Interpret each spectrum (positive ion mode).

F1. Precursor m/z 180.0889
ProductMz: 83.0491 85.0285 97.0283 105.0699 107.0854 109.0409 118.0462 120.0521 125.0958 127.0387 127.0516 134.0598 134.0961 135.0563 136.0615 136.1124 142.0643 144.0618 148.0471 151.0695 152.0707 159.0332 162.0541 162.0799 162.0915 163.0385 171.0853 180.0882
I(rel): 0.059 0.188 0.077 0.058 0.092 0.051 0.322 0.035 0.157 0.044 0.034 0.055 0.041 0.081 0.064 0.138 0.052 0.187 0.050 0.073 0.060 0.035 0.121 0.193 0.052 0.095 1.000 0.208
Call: Low-mass fragments fit 152.0707 C8H10NO2+, 136.0615 C5H6N5+, 107.0854 C8H11+, 105.0699 C8H9+. Retention 0.9 min.

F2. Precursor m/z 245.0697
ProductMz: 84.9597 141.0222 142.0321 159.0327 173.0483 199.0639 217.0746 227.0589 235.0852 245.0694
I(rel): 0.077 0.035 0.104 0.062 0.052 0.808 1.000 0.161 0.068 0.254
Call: Reads as metal adduct ion. Retention 0.9 min.

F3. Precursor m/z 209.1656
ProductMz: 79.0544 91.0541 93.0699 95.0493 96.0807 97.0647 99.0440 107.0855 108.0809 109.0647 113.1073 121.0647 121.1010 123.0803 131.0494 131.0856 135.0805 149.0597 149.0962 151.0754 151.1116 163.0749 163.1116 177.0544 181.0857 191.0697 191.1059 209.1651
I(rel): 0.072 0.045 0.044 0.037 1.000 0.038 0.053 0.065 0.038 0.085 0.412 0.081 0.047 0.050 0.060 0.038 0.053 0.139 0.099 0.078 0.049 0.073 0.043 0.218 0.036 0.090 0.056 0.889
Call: The ion is C12H21N2O+. This scan alone may not settle the call. Retention 0.9 min.
Possible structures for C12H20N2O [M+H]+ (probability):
1-(3,4,5,6-tetrahydro-2H-azepin-7-yl)azepan-2-one, O=C1CCCCCN1C1=NCCCCC1 (0.10)
other (0.90)

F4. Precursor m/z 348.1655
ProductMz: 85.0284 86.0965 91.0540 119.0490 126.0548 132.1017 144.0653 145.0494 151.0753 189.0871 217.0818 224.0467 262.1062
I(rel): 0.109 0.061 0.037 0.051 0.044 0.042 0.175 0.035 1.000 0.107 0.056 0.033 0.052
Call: Fragments: 262.1062 C14H16NO4+, 151.0753 C9H11O2+, 85.0284 C4H5O2+. Tentatively COc1cc(CCO)ccc1OC1OC(CO)C(O)C(O)C1O or a related isomer (C15H22O8, [M+NH4]+). Retention 0.9 min.

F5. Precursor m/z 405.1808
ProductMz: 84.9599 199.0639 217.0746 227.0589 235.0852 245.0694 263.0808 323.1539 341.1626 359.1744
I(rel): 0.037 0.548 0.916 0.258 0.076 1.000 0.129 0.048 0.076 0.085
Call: Formula candidates: C16H29N4O6S+, score 0.09. Retention 0.9 min.

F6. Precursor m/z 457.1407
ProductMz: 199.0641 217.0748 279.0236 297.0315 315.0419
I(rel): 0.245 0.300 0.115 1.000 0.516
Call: Formula candidates: C23H22FN2O7+, score 0.27. Retention 0.9 min.

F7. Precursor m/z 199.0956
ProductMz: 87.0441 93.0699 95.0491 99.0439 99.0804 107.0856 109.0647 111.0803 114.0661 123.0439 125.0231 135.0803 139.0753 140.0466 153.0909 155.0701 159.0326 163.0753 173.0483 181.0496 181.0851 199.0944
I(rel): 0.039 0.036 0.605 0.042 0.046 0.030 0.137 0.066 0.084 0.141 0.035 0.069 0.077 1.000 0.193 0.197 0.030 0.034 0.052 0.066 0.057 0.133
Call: Precursor loses CH2O2 to 153.0909. Tentative composition C10H15O4+. This scan alone may not settle the call. Retention 0.9 min.

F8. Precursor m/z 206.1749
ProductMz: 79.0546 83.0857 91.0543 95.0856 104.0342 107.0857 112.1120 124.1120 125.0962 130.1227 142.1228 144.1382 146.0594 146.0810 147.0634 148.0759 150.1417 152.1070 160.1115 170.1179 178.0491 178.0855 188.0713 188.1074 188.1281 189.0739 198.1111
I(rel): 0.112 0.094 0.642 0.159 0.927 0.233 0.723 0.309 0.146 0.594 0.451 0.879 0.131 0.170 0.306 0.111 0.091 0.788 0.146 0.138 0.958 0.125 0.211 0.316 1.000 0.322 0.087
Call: Assigned ions: 144.1382 C8H18NO+, 142.1228 C8H16NO+, 130.1227 C7H16NO+, 124.1120 C8H14N+, 112.1120 C7H14N+, 91.0543 C7H7+. Tentative composition C10H24NO3+. Retention 0.9 min.

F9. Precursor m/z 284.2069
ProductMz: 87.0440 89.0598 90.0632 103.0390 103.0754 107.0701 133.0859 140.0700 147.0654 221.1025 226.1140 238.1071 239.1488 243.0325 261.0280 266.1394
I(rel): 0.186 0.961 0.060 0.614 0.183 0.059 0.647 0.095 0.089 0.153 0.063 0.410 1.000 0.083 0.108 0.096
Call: Precursor loses C2H7N to 239.1488. Fragment formulas: 239.1488 C10H23O6+, 89.0598 C4H9O2+. Ion C12H30NO6+, likely [M+NH4]+ of C12H26O6; structure open. Retention 1.0 min.

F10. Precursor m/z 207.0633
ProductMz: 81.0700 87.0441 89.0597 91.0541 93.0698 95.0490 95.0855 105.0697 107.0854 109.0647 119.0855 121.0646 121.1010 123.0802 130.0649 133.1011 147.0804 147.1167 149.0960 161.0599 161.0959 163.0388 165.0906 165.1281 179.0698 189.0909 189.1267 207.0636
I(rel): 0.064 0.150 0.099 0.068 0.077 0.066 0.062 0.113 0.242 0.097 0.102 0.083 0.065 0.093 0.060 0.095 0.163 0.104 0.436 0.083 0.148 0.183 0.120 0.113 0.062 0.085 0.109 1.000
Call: Tentative composition C9H12NaO4+. This ion alone may not settle the call. Retention 1.0 min.

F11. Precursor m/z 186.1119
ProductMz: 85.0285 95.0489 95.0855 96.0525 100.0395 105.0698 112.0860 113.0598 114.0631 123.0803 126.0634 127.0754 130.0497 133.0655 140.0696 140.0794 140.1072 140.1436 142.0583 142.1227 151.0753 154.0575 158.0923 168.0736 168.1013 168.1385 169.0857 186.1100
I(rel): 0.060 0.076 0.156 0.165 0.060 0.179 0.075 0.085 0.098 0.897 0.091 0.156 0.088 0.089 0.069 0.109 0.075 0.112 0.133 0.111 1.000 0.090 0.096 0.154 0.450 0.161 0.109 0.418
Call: Precursor loses NH3 to 169.0857, H2O to 168.1013, H2O + NH3 to 151.0753, CO2 to 142.1227. The ion is C9H16NO3+. This scan alone may not settle the call. Retention 1.0 min.

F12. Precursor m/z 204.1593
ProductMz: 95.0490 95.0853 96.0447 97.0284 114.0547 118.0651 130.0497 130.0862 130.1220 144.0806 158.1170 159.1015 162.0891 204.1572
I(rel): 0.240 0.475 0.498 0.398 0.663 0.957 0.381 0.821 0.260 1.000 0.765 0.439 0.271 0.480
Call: Precursor loses C2H7N to 159.1015, C2H6O to 158.1170. Assigned ions: 158.1170 C8H16NO2+, 130.0862 C6H12NO2+, 96.0447 C5H6NO+, 95.0853 C7H11+. Tentative composition C10H22NO3+. Retention 1.0 min.
Possible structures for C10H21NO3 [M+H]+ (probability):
4-(2,2-diethoxyethyl)morpholine, CCOC(CN1CCOCC1)OCC (0.16)
other (0.84)

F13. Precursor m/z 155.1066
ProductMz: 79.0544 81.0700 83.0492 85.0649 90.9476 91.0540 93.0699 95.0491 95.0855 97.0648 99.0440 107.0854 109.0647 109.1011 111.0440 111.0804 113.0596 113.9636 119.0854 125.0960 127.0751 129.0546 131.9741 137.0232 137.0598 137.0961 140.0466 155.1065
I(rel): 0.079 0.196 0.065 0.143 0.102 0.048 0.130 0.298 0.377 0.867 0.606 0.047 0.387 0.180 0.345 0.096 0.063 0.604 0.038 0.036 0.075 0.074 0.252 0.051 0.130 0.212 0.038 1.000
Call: Precursor loses H2O to 137.0961, C2H6O to 109.0647, C4H8 to 99.0440, C2H4O2 to 95.0855. Fragment formulas: 99.0440 C5H7O2+, 97.0648 C6H9O+. Ion C9H15O2+, likely [M+H]+ of C9H14O2; structure open. Retention 1.0 min.

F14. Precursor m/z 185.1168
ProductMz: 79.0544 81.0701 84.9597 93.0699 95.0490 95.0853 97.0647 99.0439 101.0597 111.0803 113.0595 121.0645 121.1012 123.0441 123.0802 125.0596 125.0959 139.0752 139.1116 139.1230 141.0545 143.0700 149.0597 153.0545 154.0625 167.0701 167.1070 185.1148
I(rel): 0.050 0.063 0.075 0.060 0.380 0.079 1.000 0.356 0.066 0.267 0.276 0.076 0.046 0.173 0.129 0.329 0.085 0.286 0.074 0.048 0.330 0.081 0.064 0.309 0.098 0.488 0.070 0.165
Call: Precursor loses C2H6O to 139.0752. Fragment formulas: 141.0545 C7H9O3+, 139.0752 C8H11O2+, 125.0596 C7H9O2+, 99.0439 C5H7O2+, 97.0647 C6H9O+, 95.0490 C6H7O+. Ion C10H17O3+, likely [M+H]+ of C10H16O3; structure open. Retention 1.1 min.

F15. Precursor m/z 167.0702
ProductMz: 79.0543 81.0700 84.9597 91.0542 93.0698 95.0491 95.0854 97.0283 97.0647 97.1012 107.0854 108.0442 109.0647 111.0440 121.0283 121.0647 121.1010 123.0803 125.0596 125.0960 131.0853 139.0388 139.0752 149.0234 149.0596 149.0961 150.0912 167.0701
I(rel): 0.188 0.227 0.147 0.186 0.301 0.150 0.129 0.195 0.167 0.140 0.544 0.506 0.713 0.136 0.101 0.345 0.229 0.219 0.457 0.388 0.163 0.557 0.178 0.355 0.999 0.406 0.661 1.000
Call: Precursor loses H2O to 149.0596, C2H4 to 139.0388, C2H2O to 125.0596, CH2O2 to 121.0647. Fragments: 149.0596 C9H9O2+, 139.0388 C7H7O3+, 125.0596 C7H9O2+, 121.0647 C8H9O+, 109.0647 C7H9O+, 93.0698 C7H9+. Ion C9H11O3+, likely [M+H]+ of C9H10O3; structure open. Retention 1.1 min.

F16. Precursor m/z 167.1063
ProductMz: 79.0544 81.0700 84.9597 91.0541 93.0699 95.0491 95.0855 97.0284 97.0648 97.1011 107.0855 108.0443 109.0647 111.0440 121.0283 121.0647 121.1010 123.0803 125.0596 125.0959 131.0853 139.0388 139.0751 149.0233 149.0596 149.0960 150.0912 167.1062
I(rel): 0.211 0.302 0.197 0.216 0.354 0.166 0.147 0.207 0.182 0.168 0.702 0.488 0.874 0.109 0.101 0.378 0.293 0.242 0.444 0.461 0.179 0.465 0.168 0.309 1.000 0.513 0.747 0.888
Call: Precursor loses H2O to 149.0960, C2H2O to 125.0959, C3H6 to 125.0596, C2H4O2 to 107.0855. Peaks explained: 109.0647 C7H9O+, 107.0855 C8H11+. Ion C10H15O2+, likely [M+H]+ of C10H14O2; structure open. Retention 1.1 min.

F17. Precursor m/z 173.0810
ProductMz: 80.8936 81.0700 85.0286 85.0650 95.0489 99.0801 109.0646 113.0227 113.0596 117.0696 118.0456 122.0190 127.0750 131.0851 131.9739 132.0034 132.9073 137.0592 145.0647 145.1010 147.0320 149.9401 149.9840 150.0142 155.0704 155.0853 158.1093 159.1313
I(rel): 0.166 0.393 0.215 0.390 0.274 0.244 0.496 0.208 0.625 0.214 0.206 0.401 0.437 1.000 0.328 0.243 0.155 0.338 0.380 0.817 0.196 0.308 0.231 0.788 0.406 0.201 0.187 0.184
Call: Precursor loses H2O to 155.0704, CH2O2 to 127.0750, C2H4O2 to 113.0596, CH2O2 + H2O to 109.0646. Main product ions: 155.0704 C8H11O3+, 127.0750 C7H11O2+, 113.0596 C6H9O2+, 109.0646 C7H9O+, 85.0650 C5H9O+, 81.0700 C6H9+. Ion C8H13O4+, likely [M+H]+ of C8H12O4; structure open. Retention 1.1 min.

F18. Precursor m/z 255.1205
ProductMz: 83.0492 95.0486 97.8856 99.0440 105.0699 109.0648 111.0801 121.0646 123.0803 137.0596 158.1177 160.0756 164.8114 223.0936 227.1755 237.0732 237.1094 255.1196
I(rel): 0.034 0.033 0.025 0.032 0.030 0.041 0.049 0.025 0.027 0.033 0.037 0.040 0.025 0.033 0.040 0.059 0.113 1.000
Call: Precursor loses H2O to 237.1094, CH4O to 223.0936. Tentative composition C11H20NaO5+. This scan alone may not settle the call. Retention 1.1 min.

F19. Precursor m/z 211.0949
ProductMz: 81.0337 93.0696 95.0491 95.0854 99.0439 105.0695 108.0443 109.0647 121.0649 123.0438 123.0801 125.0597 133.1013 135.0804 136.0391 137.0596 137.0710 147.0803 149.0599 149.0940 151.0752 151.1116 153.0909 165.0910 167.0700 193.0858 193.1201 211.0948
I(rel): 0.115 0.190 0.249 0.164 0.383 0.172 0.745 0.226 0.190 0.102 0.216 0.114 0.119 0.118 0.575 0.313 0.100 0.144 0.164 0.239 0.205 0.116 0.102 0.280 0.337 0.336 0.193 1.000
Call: Tentative composition C9H16NaO4+. Possibly formed in the source. Retention 1.1 min.

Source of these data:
Source given for the study: Homo sapiens
Mass spectrometer: Q Exactive
Study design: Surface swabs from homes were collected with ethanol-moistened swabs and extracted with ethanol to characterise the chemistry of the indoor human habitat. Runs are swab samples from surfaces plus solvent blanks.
Extract: ethanol
Setting: house
Material: surface swab
Study: Homechem LCMS data
Keywords: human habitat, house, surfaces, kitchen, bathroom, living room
